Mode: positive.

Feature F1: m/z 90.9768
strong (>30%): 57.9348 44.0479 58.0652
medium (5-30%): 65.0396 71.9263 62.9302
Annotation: Formula: undetermined. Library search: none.

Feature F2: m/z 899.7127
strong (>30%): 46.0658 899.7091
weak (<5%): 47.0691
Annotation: Ion formula C57H96NaO6+; adduct and structure open. This ion alone may not settle the call. Some main peaks are unassigned, so the spectrum may be mixed.

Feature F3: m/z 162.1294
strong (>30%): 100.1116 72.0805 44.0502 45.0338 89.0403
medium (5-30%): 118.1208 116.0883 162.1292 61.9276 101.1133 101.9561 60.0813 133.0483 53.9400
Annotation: Precursor loses C2H6O to 116.0883. By mass alone: 100.1116 C6H14N+, 72.0805 C4H10N+, 44.0502 C2H6N+. Formula: undetermined. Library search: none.

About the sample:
Organism or sample type: Homo sapiens
Acquired on: 6545 Q-TOF LC/MS
Study design: The study tests how chromatographic conditions affect compound identification in untargeted metabolomics of human samples. HILIC and reversed-phase LC were compared while varying injection volume, sample dilution, gradient length and iterative acquisition.
Project: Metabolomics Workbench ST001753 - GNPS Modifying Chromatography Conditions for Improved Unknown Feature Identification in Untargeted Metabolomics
